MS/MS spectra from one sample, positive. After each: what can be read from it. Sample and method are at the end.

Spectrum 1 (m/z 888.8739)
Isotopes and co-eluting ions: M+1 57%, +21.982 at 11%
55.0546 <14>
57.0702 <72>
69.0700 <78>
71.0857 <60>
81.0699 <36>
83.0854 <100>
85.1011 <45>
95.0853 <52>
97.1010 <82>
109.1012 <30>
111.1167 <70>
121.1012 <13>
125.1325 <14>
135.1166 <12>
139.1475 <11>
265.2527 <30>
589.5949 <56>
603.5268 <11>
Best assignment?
Low-mass fragments fit 139.1475 C10H19+, 135.1166 C10H15+, 125.1325 C9H17+, 121.1012 C9H13+, 111.1167 C8H15+, 109.1012 C8H13+, 97.1010 C7H13+, 95.0853 C7H11+, 85.1011 C6H13+, 83.0854 C6H11+, 81.0699 C6H9+, 71.0857 C5H11+, 69.0700 C5H9+, 57.0702 C4H9+, 55.0546 C4H7+. RT = 26.0 min CE 27.5.

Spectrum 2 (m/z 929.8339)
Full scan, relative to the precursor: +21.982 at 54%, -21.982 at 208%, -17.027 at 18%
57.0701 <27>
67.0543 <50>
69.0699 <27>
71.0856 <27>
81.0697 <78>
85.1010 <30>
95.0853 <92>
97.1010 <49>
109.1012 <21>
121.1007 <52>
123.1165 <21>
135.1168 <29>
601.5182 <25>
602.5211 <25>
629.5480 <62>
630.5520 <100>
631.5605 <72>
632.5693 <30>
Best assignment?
Ion formula C59H110NO6+; adduct and structure open. Likely class: Glycerolipids. What was isolated is the M+1 isotope of that ion. Confidence 0.98. RT = 26.0 min CE 27.5.

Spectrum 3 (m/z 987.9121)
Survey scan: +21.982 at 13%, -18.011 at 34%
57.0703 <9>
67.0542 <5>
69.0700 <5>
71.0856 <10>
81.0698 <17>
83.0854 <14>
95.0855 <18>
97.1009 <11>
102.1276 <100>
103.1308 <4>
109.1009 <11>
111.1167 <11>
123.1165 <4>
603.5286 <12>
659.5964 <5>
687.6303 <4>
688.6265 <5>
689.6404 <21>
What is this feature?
Ion formula C63H120NO6+; adduct and structure open. Likely class: Glycerolipids. What was isolated is the M+1 isotope of that ion. Confidence 0.93. RT = 25.9 min CE 27.5.

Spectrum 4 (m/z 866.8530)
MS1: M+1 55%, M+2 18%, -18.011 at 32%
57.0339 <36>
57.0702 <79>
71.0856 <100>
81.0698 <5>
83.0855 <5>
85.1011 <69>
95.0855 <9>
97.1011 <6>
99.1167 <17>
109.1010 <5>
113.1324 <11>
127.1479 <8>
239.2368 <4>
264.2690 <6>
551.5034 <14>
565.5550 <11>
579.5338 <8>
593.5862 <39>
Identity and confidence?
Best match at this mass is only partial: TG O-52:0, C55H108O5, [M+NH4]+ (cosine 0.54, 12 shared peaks). Low-mass fragments fit 127.1479 C9H19+, 113.1324 C8H17+, 109.1010 C8H13+, 99.1167 C7H15+, 97.1011 C7H13+, 95.0855 C7H11+, 85.1011 C6H13+, 71.0856 C5H11+, 57.0702 C4H9+, 57.0339 C3H5O+. RT = 25.9 min CE 27.5.

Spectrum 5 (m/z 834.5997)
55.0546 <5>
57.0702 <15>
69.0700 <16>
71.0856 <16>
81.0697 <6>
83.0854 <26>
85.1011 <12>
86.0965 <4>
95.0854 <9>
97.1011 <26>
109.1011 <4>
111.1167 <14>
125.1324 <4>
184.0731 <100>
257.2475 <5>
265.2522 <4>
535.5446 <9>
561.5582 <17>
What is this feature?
C48H85NO8P+; most likely C48H84NO8P as [M+H]+. No structure assigned. Likely class: Glycerophospholipids. Confidence 0.74. The spectrum may be mixed. RT = 25.9 min CE 27.5.
Annotated peaks: 55.0546 C4H7+; 57.0702 C4H9+; 69.0700 C5H9+; 71.0856 C5H11+; 81.0697 C6H9+; 83.0854 C6H11+; 85.1011 C6H13+; 95.0854 C7H11+; 97.1011 C7H13+; 111.1167 C8H15+; 125.1324 C9H17+; 257.2475 C16H33O2+; 535.5446 C36H71O2+; 561.5582 C38H73O2+

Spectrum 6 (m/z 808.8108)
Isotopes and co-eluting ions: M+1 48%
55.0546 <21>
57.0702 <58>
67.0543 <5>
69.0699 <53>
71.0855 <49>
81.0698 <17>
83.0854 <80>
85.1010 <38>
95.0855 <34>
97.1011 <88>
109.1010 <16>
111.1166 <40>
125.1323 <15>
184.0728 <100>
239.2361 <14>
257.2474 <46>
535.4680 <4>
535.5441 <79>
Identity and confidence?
Low-mass fragments fit 125.1323 C9H17+, 111.1166 C8H15+, 109.1010 C8H13+, 97.1011 C7H13+, 95.0855 C7H11+, 85.1010 C6H13+, 83.0854 C6H11+, 81.0698 C6H9+, 71.0855 C5H11+, 69.0699 C5H9+, 67.0543 C5H7+, 57.0702 C4H9+, 55.0546 C4H7+. RT = 25.8 min CE 27.5.

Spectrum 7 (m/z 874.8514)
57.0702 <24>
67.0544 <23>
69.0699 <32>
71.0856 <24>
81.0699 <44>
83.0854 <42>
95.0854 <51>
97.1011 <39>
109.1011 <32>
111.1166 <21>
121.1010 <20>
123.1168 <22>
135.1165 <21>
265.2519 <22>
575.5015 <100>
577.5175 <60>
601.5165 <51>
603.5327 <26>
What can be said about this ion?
Low-mass fragments fit 135.1165 C10H15+, 123.1168 C9H15+, 121.1010 C9H13+, 111.1166 C8H15+, 109.1011 C8H13+, 97.1011 C7H13+, 95.0854 C7H11+, 83.0854 C6H11+, 81.0699 C6H9+, 71.0856 C5H11+, 69.0699 C5H9+, 67.0544 C5H7+, 57.0702 C4H9+. The spectrum may be mixed. RT = 25.9 min CE 27.5.

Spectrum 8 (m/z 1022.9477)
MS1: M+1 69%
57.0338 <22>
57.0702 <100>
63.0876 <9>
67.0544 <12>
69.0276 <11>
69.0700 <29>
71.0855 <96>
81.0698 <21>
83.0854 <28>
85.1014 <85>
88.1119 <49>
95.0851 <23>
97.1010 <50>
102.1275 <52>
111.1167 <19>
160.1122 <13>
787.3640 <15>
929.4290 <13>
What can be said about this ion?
Best ion formula, uncertain: C67H124NO5+. Another ion of the same compound would help confirm this. Confidence 0.50. RT = 26.0 min CE 27.5.
Annotated peaks: 57.0338 C3H5O+; 57.0702 C4H9+; 67.0544 C5H7+; 69.0700 C5H9+; 71.0855 C5H11+; 81.0698 C6H9+; 83.0854 C6H11+; 85.1014 C6H13+; 88.1119 C5H14N+; 95.0851 C7H11+; 97.1010 C7H13+; 102.1275 C6H16N+; 111.1167 C8H15+; 160.1122 C11H14N+

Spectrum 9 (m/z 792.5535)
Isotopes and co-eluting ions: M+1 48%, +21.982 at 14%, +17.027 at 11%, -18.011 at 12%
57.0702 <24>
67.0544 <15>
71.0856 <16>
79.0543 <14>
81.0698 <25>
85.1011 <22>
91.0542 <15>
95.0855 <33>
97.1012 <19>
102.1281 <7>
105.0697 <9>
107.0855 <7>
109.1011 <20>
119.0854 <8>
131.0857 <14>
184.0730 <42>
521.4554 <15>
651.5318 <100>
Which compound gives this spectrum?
Best ion formula, uncertain: C45H79NO8P+. Confidence 0.85. RT = 26.0 min CE 27.5.
Annotated peaks: 57.0702 C4H9+; 67.0544 C5H7+; 71.0856 C5H11+; 79.0543 C6H7+; 81.0698 C6H9+; 85.1011 C6H13+; 91.0542 C7H7+; 95.0855 C7H11+; 97.1012 C7H13+; 102.1281 C6H16N+; 105.0697 C8H9+; 107.0855 C8H11+; 109.1011 C8H13+; 119.0854 C9H11+; 131.0857 C10H11+; 521.4554 C33H61O4+

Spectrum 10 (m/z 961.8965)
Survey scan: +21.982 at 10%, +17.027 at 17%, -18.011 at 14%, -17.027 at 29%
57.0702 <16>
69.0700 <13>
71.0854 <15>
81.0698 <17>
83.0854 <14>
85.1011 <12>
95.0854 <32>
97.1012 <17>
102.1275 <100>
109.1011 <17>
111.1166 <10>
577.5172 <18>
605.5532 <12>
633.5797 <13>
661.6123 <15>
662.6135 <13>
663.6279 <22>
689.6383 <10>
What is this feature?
Ion formula C61H118NO6+; adduct and structure open. Likely class: Glycerolipids. What was isolated is the M+1 isotope of that ion. Confidence 0.97. RT = 25.9 min CE 27.5.

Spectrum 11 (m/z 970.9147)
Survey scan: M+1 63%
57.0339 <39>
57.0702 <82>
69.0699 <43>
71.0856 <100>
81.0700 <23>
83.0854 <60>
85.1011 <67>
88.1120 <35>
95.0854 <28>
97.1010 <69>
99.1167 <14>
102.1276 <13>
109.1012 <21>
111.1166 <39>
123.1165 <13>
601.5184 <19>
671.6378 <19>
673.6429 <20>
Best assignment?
Best ion formula, uncertain: C63H120NO5+. Another ion of the same compound would help confirm this. Confidence 0.88. RT = 25.8 min CE 27.5.
Annotated peaks: 57.0339 C3H5O+; 57.0702 C4H9+; 69.0699 C5H9+; 71.0856 C5H11+; 81.0700 C6H9+; 83.0854 C6H11+; 85.1011 C6H13+; 88.1120 C5H14N+; 95.0854 C7H11+; 97.1010 C7H13+; 99.1167 C7H15+; 102.1276 C6H16N+; 109.1012 C8H13+; 111.1166 C8H15+; 123.1165 C9H15+; 601.5184 C39H69O4+

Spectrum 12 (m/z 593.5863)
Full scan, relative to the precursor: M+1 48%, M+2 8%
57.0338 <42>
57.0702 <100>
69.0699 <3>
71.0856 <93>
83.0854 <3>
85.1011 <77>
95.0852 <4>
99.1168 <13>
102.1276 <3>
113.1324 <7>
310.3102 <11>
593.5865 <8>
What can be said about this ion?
Tentative formulas, best first: C39H77O3+, score 0.85. The first would be C39H76O3 as [M+H]+. If C39H77O3+: assigned ions: 113.1324 C8H17+, 99.1168 C7H15+, 85.1011 C6H13+, 71.0856 C5H11+, 57.0702 C4H9+, 57.0338 C3H5O+. RT = 25.8 min CE 27.5.

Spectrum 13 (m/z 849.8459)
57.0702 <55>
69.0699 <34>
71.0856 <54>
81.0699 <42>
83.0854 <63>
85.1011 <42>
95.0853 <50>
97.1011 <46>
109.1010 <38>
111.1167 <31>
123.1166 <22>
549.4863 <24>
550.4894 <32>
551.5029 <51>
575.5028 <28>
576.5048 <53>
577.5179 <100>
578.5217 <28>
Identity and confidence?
Low-mass fragments fit 123.1166 C9H15+, 111.1167 C8H15+, 109.1010 C8H13+, 97.1011 C7H13+, 95.0853 C7H11+, 85.1011 C6H13+, 83.0854 C6H11+, 81.0699 C6H9+, 71.0856 C5H11+, 69.0699 C5H9+, 57.0702 C4H9+. The spectrum may be mixed. RT = 26.0 min CE 27.5.

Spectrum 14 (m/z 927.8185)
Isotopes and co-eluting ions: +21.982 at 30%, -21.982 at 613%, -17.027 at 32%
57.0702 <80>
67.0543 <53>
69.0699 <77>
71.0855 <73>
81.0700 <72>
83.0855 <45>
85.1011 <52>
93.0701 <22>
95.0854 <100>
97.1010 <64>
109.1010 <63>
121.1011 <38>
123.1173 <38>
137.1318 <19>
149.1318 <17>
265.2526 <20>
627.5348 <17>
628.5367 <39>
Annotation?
Best ion formula, uncertain: C59H108NO6+. RT = 25.8 min CE 27.5.

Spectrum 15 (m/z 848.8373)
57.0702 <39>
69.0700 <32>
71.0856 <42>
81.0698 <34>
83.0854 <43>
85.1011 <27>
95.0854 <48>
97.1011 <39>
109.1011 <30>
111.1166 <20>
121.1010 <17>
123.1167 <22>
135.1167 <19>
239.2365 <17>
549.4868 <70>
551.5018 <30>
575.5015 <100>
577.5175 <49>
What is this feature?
Low-mass fragments fit 135.1167 C10H15+, 123.1167 C9H15+, 121.1010 C9H13+, 111.1166 C8H15+, 109.1011 C8H13+, 97.1011 C7H13+, 95.0854 C7H11+, 85.1011 C6H13+, 83.0854 C6H11+, 81.0698 C6H9+, 71.0856 C5H11+, 69.0700 C5H9+, 57.0702 C4H9+. The spectrum may be mixed. RT = 25.8 min CE 27.5.

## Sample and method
MS platform: Thermo Q Exactive Orbitrap
Sample metadata: method: positive mode; run type: pooled QC; material: Heart; sample source: Heart; chromatography: Reversed phase; Imtakt Cadenza CD-C18 (150 x 2.1mm, 3um); genotype: WT
Dataset: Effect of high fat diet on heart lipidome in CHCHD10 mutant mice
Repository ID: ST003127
